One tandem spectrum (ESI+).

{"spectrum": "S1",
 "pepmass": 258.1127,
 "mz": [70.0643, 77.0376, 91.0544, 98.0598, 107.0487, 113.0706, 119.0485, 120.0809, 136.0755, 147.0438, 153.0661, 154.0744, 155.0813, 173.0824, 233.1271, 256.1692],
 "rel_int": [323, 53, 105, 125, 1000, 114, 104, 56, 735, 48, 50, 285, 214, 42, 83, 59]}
Fragments: 136.0755 C8H10NO+, 107.0487 C7H7O+. Tentative composition C15H16NO3+. Eluted at 1.8 min.

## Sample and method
Species: Burkholderia
Mass spectrometer: impact
Extract: solid-phase extraction
Medium: LB
Time: 48 h
Strain: Burkholderia ambifaria H14274
Study: Burkholderia trimethoprim LB
